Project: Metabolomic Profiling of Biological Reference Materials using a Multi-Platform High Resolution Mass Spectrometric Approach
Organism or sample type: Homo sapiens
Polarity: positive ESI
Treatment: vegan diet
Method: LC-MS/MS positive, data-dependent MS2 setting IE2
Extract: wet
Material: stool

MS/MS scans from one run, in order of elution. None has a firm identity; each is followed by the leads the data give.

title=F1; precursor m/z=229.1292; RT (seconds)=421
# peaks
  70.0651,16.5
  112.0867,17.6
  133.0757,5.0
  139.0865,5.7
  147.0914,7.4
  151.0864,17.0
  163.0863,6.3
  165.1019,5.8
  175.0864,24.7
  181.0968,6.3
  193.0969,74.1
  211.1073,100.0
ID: Ion formula probably C9H17N4O3+. This ion alone may not settle the call.

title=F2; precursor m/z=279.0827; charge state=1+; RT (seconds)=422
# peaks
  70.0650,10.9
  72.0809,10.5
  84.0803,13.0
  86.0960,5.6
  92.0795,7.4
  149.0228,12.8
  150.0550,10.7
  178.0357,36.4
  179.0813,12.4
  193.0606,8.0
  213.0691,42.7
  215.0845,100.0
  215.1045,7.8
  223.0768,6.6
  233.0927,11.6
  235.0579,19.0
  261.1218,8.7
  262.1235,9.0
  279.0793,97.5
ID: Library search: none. Ranked ion formulas (unconfirmed): C10H19N2O3S2+ (65% of fragment height). Fragments with one fitting formula: 72.0809 C4H10N+, 70.0650 C4H8N+.

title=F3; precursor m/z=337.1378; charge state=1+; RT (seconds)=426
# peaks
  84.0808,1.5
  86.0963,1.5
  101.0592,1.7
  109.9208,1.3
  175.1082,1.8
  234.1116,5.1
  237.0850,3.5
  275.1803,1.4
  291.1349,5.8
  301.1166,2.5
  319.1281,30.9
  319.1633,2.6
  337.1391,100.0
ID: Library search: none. No confident formula. Precursor loses H2O to 319.1281. Fragments with one fitting formula: 101.0592 C5H9O2+.

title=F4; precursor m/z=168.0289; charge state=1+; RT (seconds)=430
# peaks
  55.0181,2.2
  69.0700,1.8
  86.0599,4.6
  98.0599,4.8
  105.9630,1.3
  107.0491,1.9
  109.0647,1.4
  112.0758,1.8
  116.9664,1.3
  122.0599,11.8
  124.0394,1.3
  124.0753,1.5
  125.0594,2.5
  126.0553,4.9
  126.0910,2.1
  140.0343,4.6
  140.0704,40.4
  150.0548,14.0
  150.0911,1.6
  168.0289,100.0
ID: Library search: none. No confident formula. Precursor loses CO to 140.0343. Fragments with one fitting formula: 140.0343 C6H6NO3+, 55.0181 C3H3O+.

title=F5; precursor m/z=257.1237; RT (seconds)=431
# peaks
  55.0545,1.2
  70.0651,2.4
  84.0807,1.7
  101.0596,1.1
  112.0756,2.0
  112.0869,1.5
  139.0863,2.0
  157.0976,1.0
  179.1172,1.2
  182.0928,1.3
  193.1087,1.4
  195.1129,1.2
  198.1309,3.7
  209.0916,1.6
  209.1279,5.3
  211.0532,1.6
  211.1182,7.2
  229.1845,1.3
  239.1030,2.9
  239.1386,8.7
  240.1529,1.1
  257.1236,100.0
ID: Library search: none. No confident formula. Precursor loses CH2O2 to 211.1182, CH2O2 + H2O to 193.1087, C2H5NO2 to 182.0928. Fragments with one fitting formula: 139.0863 C7H11N2O+, 112.0869 C5H10N3+, 112.0756 C6H10NO+, 84.0807 C5H10N+, 70.0651 C4H8N+, 55.0545 C4H7+. Possible markers: 84.0807 (lysine or pipecolate immonium), 70.0651 (proline immonium).

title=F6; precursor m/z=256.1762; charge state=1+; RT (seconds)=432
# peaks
  70.0651,6.2 <C4H8N+>
  84.0445,2.7 <C4H6NO+>
  86.0600,4.2 <C4H8NO+>
  97.0282,6.7 <C5H5O2+>
  112.0871,2.9 <C5H10N3+>
  157.1082,3.0 <C6H13N4O+ (loss of C5H9NO)>
  164.0705,4.3
  169.1329,4.6 <C9H17N2O+ (loss of C2H5N3O)>
  184.0599,2.8
  192.0656,5.3
  196.0597,2.6
  197.1281,39.3 <C10H17N2O2+ (loss of CH5N3)>
  210.0758,5.3
  210.1254,19.3
  212.1029,6.7
  220.1087,2.6
  228.1822,6.9 <C10H22N5O+ (loss of CO)>
  238.0714,6.8
  238.1179,17.6
  239.1019,3.3
  239.1500,9.7 <C11H19N4O2+ (loss of NH3)>
  256.1761,100.0 <precursor>
ID: Ion formula probably C11H22N5O2+. (p = 0.54)

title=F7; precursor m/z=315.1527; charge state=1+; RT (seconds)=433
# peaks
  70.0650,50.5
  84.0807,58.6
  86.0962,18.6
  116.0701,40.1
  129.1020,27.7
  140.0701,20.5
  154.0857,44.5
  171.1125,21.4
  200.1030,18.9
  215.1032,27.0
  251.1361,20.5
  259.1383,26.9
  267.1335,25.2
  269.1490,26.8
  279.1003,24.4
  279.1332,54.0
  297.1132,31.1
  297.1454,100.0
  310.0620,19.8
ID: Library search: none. No confident formula. Precursor loses CH2O2 + H2O to 251.1361. Fragments with one fitting formula: 171.1125 C8H15N2O2+, 154.0857 C8H12NO2+, 140.0701 C7H10NO2+, 129.1020 C6H13N2O+, 116.0701 C5H10NO2+, 86.0962 C5H12N+, 84.0807 C5H10N+, 70.0650 C4H8N+. Possible markers: 86.0962 (leucine or isoleucine immonium), 84.0807 (lysine or pipecolate immonium), 70.0650 (proline immonium).

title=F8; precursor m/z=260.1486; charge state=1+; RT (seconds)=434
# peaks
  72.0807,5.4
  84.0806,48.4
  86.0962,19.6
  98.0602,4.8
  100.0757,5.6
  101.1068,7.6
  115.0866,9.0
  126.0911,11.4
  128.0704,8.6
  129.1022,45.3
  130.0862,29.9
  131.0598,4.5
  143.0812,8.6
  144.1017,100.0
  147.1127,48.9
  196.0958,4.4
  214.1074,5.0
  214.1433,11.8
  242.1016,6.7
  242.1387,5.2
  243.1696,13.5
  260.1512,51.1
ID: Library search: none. No confident formula. Precursor loses CH2O2 to 214.1433. Fragments with one fitting formula: 144.1017 C7H14NO2+, 130.0862 C6H12NO2+, 129.1022 C6H13N2O+, 128.0704 C6H10NO2+, 126.0911 C7H12NO+, 115.0866 C5H11N2O+, 101.1068 C5H13N2+, 100.0757 C5H10NO+, 86.0962 C5H12N+, 84.0806 C5H10N+, 72.0807 C4H10N+. Possible markers: 86.0962 (leucine or isoleucine immonium), 84.0806 (lysine or pipecolate immonium).

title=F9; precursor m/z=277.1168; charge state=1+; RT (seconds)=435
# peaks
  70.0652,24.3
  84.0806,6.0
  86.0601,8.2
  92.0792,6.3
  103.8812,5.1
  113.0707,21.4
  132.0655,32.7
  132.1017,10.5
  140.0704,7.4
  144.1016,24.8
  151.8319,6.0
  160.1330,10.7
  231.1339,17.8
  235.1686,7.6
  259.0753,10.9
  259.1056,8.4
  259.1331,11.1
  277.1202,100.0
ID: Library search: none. Ranked ion formulas (unconfirmed): C14H17N2O4+ (54% of fragment height). Precursor loses H2O to 259.1056. Fragments with one fitting formula: 144.1016 C7H14NO2+, 140.0704 C7H10NO2+, 132.1017 C6H14NO2+, 132.0655 C5H10NO3+, 113.0707 C5H9N2O+, 86.0601 C4H8NO+, 84.0806 C5H10N+, 70.0652 C4H8N+. Possible markers: 84.0806 (lysine or pipecolate immonium), 70.0652 (proline immonium).

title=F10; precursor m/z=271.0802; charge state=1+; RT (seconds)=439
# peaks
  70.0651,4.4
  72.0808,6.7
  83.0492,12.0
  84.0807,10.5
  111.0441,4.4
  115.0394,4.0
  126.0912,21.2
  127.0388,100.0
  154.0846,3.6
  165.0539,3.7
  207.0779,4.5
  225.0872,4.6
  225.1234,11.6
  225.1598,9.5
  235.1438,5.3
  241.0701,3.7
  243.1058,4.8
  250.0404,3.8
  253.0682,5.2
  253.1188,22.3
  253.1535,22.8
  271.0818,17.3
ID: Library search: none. No confident formula. Fragments with one fitting formula: 127.0388 C6H7O3+, 84.0807 C5H10N+, 83.0492 C5H7O+.

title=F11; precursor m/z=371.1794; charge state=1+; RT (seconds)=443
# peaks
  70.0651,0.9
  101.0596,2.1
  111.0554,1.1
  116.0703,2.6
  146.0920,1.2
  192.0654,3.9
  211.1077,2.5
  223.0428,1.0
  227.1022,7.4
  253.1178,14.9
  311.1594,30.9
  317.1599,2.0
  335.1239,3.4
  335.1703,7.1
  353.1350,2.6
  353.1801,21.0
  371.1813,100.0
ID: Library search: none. No confident formula. Precursor loses C2H4O2 to 311.1594. Fragments with one fitting formula: 116.0703 C5H10NO2+, 101.0596 C5H9O2+.

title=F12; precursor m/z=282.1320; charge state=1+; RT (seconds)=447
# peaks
  100.0755,6.8 <C5H10NO+>
  101.0596,19.6 <C5H9O2+>
  118.0860,100.0 <C5H12NO2+>
  123.0438,20.9 <C7H7O2+>
  165.0544,35.6 <C9H9O3+>
  238.1066,6.4 <C12H16NO4+ (loss of C2H4O)>
  282.1355,16.4 <precursor>
ID: Ion formula probably C14H20NO5+. (p = 0.64)

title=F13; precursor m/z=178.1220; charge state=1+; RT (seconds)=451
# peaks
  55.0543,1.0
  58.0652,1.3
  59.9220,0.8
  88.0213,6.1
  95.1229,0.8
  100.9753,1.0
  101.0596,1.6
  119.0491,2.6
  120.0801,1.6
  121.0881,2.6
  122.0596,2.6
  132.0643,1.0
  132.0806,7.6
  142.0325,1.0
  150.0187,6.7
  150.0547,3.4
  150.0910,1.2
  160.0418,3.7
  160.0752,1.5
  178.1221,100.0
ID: C11H16NO+; most likely C11H15NO as [M+H]+. No structure assigned.

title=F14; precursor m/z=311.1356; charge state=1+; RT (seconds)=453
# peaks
  70.0651,74.6 <C4H8N+>
  116.0704,100.0 <C5H10NO2+>
  136.0755,7.2 <C8H10NO+>
  165.0545,8.9 <C9H9O3+>
  182.0810,12.2 <C9H12NO3+>
  196.0714,25.7 <C8H10N3O3+>
  265.1287,35.8 <C12H17N4O3+ (loss of CH2O2)>
  266.1124,5.8 <C12H16N3O4+ (loss of CH3NO)>
  293.1193,8.1
  311.1335,74.4 <precursor>
ID: C13H19N4O5+; most likely C13H18N4O5 as [M+H]+. No structure assigned. (p = 0.85)

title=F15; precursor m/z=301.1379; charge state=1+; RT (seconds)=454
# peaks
  70.0652,5.9 <C4H8N+>
  84.0807,3.9
  116.0705,20.0 <C5H10NO2+>
  128.0705,28.0 <C6H10NO2+>
  140.0702,10.2 <C7H10NO2+>
  158.0808,5.8 <C7H12NO3+>
  209.0917,4.9 <C10H13N2O3+ (loss of C3H8O3)>
  227.1022,22.6 <C10H15N2O4+ (loss of C3H6O2)>
  239.1019,15.3 <C11H15N2O4+ (loss of C2H6O2)>
  253.1189,3.1
  255.1355,4.9
  265.1178,6.3 <C13H17N2O4+ (loss of 2 H2O)>
  283.1284,100.0 <C13H19N2O5+ (loss of H2O)>
  283.1640,5.6
ID: C13H21N2O6+; most likely C13H20N2O6 as [M+H]+. No structure assigned. (p = 0.75).
Chance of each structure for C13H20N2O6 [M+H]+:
  0.12 O=C(O)C1CCCN1C(=O)C1CCC(=O)N1CC(O)CO (in silico)
  0.88 none of these

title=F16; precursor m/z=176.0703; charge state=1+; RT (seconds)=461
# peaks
  81.0334,100.0 <C5H5O+ (loss of C5H5NO)>
  86.0962,3.7
  112.0752,4.7
  125.0021,8.4
  125.9960,3.7
  130.0652,11.0 <C9H8N+ (loss of CH2O2)>
  130.1227,5.3
  134.0266,4.3
  148.0755,7.7 <C9H10NO+ (loss of CO)>
  148.1103,4.8
  152.1671,4.5
  158.0610,6.5
  158.0806,6.6
  176.0697,54.8 <precursor>
ID: C10H10NO2+; most likely C10H9NO2 as [M+H]+. No structure assigned. This scan alone may not settle the call. (p = 0.73).
Chance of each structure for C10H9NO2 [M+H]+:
  0.41 O=Cc1cccn1Cc1ccco1
  0.59 none of these

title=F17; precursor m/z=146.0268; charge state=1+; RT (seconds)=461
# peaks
  58.9952,14.4 <C2H3S+ (loss of C3H5NO2)>
  72.0808,10.1
  86.9898,12.9 <C3H3OS+ (loss of C2H5NO)>
  100.0214,100.0 <C4H6NS+ (loss of CH2O2)>
  100.0756,3.2
  100.1119,10.0
  105.0003,23.7 <C3H5O2S+ (loss of C2H3N)>
  146.0268,50.9 <precursor>
ID: C5H8NO2S+; most likely C5H7NO2S as [M+H]+. No structure assigned. (p = 0.89).
Chance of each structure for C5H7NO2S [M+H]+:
  0.31 2-methyl-4,5-dihydro-1,3-thiazole-4-carboxylic acid, CC1=NC(C(=O)O)CS1
  0.08 2-methyl-4,5-dihydro-1,3-thiazole-5-carboxylic acid, CC1=NCC(C(=O)O)S1
  0.05 3,6-dihydro-2H-1,4-thiazine-3-carboxylic acid, O=C(O)C1CSCC=N1
  0.05 2-methyl-5H-1,3-thiazole-2-carboxylic acid, CC1(C(=O)O)N=CCS1
  0.51 none of these

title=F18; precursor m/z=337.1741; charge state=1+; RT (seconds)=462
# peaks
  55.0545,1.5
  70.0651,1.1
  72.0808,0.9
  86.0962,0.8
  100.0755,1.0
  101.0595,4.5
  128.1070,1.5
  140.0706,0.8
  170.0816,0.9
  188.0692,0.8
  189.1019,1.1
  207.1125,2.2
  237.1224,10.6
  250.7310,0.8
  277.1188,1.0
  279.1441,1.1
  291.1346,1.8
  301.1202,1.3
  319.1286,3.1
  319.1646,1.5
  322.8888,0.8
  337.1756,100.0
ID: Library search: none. Ranked ion formulas (unconfirmed): C17H25N2O5+ (74% of fragment height). If right, neutral C17H24N2O5, [M+H]+. Assuming C17H25N2O5+: fragments: 319.1646 C17H23N2O4+, 291.1346 C15H19N2O4+, 277.1188 C14H17N2O4+, 237.1224 C12H17N2O3+, 207.1125 C11H15N2O2+, 189.1019 C11H13N2O+, 170.0816 C8H12NO3+, 140.0706 C7H10NO2+, 128.1070 C7H14NO+, 101.0595 C5H9O2+, 100.0755 C5H10NO+, 86.0962 C5H12N+, 72.0808 C4H10N+, 70.0651 C4H8N+, 55.0545 C4H7+. Precursor loses H2O to 319.1646.

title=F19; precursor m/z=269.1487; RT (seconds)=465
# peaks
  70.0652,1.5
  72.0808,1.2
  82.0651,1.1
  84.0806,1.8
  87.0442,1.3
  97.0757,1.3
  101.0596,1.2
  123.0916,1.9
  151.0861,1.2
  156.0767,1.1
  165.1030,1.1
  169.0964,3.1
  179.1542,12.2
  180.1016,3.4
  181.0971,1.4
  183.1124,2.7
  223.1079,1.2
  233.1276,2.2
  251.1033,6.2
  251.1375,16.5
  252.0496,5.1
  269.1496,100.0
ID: Ion formula probably C13H21N2O4+.

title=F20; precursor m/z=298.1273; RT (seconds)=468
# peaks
  70.0649,7.3 <C4H8N+>
  84.0807,7.8 <C5H10N+>
  86.0964,5.5 <C5H12N+>
  120.0807,11.2 <C8H10N+>
  125.0707,4.2
  131.0578,7.8
  132.0809,6.6 <C9H10N+>
  142.0975,10.2
  166.0859,8.8 <C9H12NO2+>
  178.0854,5.8 <C10H12NO2+>
  180.0658,4.3 <C9H10NO3+>
  209.0916,7.4
  216.1017,4.7 <C13H14NO2+ (loss of CH6O4)>
  226.1058,4.2
  234.1118,50.1 <C13H16NO3+ (loss of CH2O2 + H2O)>
  252.1210,19.7
  262.1066,39.6 <C14H16NO4+ (loss of 2 H2O)>
  262.1529,5.2
  280.0857,4.1
  280.1174,100.0 <C14H18NO5+ (loss of H2O)>
  280.1649,67.5
  298.1305,40.6 <precursor>
ID: C14H20NO6+; most likely C14H19NO6 as [M+H]+. No structure assigned. (p = 0.89).
Chance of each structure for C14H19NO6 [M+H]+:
  0.08 O=C(O)C(Cc1ccccc1)NCC1(O)OCC(O)C1O
  0.06 O=C(O)C(Cc1ccccc1)NCC(=O)C(O)C(O)CO
  0.86 none of these

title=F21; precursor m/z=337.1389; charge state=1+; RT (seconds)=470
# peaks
  60.0558,27.6
  72.0808,5.4 <C4H10N+>
  84.0807,7.2 <C5H10N+>
  116.0700,8.0 <C5H10NO2+>
  127.0866,9.6 <C6H11N2O+>
  164.0701,5.5 <C9H10NO2+>
  188.0704,100.0 <C11H10NO2+>
  192.0651,13.7 <C10H10NO3+>
  194.1174,5.3 <C11H16NO2+>
  202.0981,6.3
  205.0966,26.0 <C11H13N2O2+>
  220.1085,15.8 <C13H16O3+•>
  230.0804,26.6 <C13H12NO3+>
  237.1235,9.8 <C12H17N2O3+>
  247.1062,14.5
  278.1492,6.1
  301.1193,32.1
  302.1021,13.3 <C16H16NO5+ (loss of H2O + NH3)>
  319.1299,21.3
  319.1743,12.4
  320.1120,39.4 <C16H18NO6+ (loss of NH3)>
  337.1393,71.3 <precursor>
ID: C16H21N2O6+; most likely C16H20N2O6 as [M+H]+. No structure assigned. (p = 0.89).
Chance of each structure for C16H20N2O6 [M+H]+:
  0.19 NC(Cc1cn(C2OC(CO)C(O)C2O)c2ccccc12)C(=O)O (in silico)
  0.14 NC(Cc1cn(C2OCC(O)C(O)C2O)c2ccccc12)C(=O)O
  0.67 none of these

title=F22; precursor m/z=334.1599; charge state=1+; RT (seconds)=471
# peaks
  60.0445,24.7 <C2H6NO+>
  84.0806,9.2 <C5H10N+>
  86.0964,45.4 <C5H12N+>
  87.0552,5.5 <C3H7N2O+>
  115.0498,11.9 <C4H7N2O2+>
  116.0701,4.9 <C5H10NO2+>
  131.0814,15.1 <C5H11N2O2+>
  132.1017,59.1 <C6H14NO2+>
  157.0606,65.1 <C6H9N2O3+>
  175.0712,86.5 <C6H11N2O4+>
  187.1070,4.6 <C8H15N2O3+>
  201.1235,8.7 <C9H17N2O3+>
  203.0660,100.0 <C7H11N2O5+>
  212.0906,4.9 <C10H14NO4+>
  229.1189,4.8 <C10H17N2O4+>
  247.1285,25.8 <C10H19N2O5+ (loss of C3H5NO2)>
  259.1427,20.3
  270.1446,6.9 <C12H20N3O4+ (loss of CH2O2 + H2O)>
  288.1674,9.6
  292.1113,14.6
  317.1074,6.1
  325.8618,4.9
ID: [M+H]+ of C13H23N3O7; a weak lead is Ser-Asp-Leu, CC(C)CC(NC(=O)C(CC(=O)O)NC(=O)C(N)CO)C(=O)O or something close to it. (p = 0.51).
Chance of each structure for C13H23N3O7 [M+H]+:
  0.23 Ser-Asp-Leu, CC(C)CC(NC(=O)C(CC(=O)O)NC(=O)C(N)CO)C(=O)O
  0.08 Ser-Asp-Ile, CCC(C)C(NC(=O)C(CC(=O)O)NC(=O)C(N)CO)C(=O)O
  0.69 none of these
